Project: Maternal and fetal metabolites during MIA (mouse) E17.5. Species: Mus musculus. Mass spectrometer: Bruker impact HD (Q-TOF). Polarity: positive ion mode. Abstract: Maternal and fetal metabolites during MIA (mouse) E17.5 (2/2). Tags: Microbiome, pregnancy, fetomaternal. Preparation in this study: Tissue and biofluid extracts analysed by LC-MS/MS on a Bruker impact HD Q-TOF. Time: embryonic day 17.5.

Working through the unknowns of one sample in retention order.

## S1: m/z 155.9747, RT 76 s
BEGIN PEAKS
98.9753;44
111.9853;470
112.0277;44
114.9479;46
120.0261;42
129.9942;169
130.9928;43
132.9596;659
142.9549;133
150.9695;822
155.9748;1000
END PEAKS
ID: Likely inorganic or metal-containing ion. Estimated probability 0.80.

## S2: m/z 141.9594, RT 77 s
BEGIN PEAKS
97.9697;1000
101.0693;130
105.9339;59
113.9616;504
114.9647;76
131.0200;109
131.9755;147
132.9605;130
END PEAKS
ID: Likely inorganic or metal-containing ion. Estimated probability 0.80.

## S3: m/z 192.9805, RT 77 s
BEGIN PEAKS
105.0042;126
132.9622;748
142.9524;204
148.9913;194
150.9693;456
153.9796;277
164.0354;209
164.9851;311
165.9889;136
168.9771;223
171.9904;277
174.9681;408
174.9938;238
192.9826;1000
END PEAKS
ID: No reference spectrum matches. Formula: undetermined. Neutral losses: CO to 164.9851, C2H2O to 150.9693, CO2 to 148.9913.

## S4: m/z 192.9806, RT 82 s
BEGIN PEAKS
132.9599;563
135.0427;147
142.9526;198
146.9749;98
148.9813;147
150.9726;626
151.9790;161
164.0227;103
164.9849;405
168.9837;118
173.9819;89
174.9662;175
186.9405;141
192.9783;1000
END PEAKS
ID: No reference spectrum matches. Formula: undetermined. Neutral losses: CO to 164.9849, CH2O2 to 146.9749, C2H4O2 to 132.9599.

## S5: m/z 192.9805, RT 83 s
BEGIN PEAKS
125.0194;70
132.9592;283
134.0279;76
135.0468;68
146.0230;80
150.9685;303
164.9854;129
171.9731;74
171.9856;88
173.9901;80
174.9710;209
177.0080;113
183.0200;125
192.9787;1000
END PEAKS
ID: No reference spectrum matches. Formula: undetermined. Neutral losses: H2O to 174.9710, CO to 164.9854, C2H4O2 to 132.9592.

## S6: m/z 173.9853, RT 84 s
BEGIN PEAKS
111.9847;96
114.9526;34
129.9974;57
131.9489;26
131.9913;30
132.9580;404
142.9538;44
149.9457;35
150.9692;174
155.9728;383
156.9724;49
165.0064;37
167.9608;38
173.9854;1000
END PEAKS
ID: Likely inorganic or metal-containing ion. Estimated probability 0.80.

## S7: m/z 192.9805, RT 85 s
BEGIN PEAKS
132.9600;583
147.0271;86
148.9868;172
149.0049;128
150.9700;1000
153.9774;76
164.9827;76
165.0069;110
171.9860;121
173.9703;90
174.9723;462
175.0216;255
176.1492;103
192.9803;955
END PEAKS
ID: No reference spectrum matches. Tentative formulas, best first: C6H7ClO3P+ 0.11. Neutral losses: C2H2O to 150.9700, C2H4O2 to 132.9600.

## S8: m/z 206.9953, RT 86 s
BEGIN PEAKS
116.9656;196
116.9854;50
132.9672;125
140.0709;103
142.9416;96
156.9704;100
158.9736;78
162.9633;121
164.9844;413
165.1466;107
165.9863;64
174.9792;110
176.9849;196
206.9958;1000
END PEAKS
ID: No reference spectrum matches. Formula: undetermined. Neutral losses: CH2O to 176.9849, C2H2O to 164.9844.

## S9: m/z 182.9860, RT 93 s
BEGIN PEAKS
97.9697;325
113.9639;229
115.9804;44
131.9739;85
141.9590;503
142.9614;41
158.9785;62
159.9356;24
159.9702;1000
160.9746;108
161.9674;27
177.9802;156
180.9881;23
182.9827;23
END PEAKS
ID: Likely inorganic or metal-containing ion. Estimated probability 0.80.

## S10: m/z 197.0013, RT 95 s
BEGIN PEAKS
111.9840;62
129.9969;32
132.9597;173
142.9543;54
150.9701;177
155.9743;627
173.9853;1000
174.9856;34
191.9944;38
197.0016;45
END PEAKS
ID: Likely inorganic or metal-containing ion. Estimated probability 0.80.

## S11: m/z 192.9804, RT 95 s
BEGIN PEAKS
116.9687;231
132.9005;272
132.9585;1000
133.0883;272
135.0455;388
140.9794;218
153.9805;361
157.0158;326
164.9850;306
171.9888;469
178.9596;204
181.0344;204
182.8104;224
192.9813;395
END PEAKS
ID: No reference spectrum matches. Formula: undetermined. Neutral losses: CO to 164.9850, C2H4O2 to 132.9585.

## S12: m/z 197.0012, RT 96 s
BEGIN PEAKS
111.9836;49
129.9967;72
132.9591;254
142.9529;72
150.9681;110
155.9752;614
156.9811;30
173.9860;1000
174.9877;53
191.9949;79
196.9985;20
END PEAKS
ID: Likely inorganic or metal-containing ion. Estimated probability 0.80.

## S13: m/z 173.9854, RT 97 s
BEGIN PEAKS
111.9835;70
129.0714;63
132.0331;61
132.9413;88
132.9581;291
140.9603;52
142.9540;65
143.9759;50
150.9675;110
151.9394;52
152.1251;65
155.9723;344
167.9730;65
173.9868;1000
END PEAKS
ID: Likely inorganic or metal-containing ion. This scan alone may not settle the call. Estimated probability 0.78.

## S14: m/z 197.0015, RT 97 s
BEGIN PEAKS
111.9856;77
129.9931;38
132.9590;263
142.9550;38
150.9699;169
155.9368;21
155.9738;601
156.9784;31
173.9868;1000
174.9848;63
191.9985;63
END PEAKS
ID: Likely inorganic or metal-containing ion. Estimated probability 0.80.

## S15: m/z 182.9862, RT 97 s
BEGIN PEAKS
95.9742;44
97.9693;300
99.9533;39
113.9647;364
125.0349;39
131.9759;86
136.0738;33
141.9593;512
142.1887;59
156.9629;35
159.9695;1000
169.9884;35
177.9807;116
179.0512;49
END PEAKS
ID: Likely inorganic or metal-containing ion. Estimated probability 0.80.

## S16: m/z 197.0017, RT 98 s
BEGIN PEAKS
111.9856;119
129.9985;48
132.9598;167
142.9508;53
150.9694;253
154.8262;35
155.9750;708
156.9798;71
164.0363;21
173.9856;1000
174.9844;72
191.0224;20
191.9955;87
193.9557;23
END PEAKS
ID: Likely inorganic or metal-containing ion. Estimated probability 0.80.

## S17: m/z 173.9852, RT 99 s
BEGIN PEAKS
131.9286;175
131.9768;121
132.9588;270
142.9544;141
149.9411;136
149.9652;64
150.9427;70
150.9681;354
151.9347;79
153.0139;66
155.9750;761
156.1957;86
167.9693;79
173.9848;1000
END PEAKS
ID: Likely inorganic or metal-containing ion. Estimated probability 0.80.

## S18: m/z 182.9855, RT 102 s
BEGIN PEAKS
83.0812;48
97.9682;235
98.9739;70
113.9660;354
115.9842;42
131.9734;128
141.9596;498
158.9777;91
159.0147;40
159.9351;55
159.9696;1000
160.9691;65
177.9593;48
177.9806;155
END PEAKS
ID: Likely inorganic or metal-containing ion. Estimated probability 0.80.

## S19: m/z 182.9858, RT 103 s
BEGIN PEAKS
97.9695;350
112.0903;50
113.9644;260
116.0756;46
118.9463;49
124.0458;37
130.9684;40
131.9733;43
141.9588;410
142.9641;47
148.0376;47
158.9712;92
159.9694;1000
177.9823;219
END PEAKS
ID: Likely inorganic or metal-containing ion. Estimated probability 0.80.

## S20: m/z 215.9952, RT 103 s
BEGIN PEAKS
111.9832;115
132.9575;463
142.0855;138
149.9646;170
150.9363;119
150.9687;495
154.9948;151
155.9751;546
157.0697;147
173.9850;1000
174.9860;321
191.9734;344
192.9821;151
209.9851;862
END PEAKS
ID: Likely inorganic or metal-containing ion. Estimated probability 0.80.

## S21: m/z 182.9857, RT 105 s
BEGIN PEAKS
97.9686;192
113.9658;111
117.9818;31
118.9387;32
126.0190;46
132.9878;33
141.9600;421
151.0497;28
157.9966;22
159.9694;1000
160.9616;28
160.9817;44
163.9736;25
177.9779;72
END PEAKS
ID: Likely inorganic or metal-containing ion. Estimated probability 0.80.

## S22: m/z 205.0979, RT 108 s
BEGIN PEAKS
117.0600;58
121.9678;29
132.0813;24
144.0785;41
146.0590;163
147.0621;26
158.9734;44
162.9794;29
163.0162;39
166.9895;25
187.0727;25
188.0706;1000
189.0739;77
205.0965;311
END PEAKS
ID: Likely Tryptophan, NC(Cc1c[nH]c2ccccc12)C(=O)O (C11H12N2O2, [M+H]+). Class: Indoles and derivatives. This scan alone may not settle the call. Estimated probability 0.79.
Peak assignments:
  146.0590: C9H8NO+ (C2H5NO lost)
  188.0706: C11H10NO2+ (NH3 lost)
  205.0965: C11H13N2O2+ (precursor)
Chance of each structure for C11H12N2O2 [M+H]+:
  Tryptophan, NC(Cc1c[nH]c2ccccc12)C(=O)O, p=0.79
  none of these, p=0.21

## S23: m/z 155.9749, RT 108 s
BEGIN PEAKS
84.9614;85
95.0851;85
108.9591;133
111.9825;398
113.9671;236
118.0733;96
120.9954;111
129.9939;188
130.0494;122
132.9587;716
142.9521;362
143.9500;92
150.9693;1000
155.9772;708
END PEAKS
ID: Likely inorganic or metal-containing ion. Estimated probability 0.80.

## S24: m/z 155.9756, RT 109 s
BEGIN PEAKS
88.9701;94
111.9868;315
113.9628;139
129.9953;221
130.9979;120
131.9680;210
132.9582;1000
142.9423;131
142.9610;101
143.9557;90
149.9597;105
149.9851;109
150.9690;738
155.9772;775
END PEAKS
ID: Likely inorganic or metal-containing ion. Estimated probability 0.80.

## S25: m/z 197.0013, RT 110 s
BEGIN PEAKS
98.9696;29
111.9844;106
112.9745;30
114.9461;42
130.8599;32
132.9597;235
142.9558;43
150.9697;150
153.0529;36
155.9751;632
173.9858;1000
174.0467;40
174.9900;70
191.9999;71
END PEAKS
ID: Likely inorganic or metal-containing ion. Estimated probability 0.80.

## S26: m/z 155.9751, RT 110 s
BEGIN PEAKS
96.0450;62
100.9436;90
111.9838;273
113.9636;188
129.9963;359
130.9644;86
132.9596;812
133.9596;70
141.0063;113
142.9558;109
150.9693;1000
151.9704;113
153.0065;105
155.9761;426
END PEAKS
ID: Likely inorganic or metal-containing ion. Estimated probability 0.80.

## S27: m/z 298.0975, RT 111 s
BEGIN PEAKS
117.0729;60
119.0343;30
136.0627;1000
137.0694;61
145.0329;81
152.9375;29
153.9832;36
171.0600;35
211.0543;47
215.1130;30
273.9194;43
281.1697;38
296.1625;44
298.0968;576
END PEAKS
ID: [M+H]+ of C11H15N5O3S; best candidate, uncertain: 5'-methylthioadenosine, CSCC1OC(n2cnc3c(N)ncnc32)C(O)C1O. Class: 5'-deoxyribonucleosides. Estimated probability 0.57.
Peak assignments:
  117.0729: C6H13S+
  136.0627: C5H6N5+
  145.0329: C6H9O2S+
  211.0543: C9H11N2O2S+ (C2H5N3O lost)
  298.0968: C11H16N5O3S+ (precursor)
Chance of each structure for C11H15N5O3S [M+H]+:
  5'-methylthioadenosine, CSCC1OC(n2cnc3c(N)ncnc32)C(O)C1O, p=0.57
  CSC1C(O)C(CO)OC1n1cnc2c(N)ncnc21, p=0.05
  CSC1(n2cnc3c(N)ncnc32)OC(C)C(O)C1O, p=0.04
  none of these, p=0.34

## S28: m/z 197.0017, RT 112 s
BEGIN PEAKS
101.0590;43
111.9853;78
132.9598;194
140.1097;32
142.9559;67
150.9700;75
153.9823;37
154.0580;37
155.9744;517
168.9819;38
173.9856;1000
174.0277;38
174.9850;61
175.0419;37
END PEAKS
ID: Likely inorganic or metal-containing ion. Estimated probability 0.80.

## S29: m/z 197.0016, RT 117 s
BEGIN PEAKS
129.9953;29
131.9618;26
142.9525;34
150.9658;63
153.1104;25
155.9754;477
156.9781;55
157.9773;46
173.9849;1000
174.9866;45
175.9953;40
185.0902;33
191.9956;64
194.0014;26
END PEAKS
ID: Likely inorganic or metal-containing ion. Estimated probability 0.80.
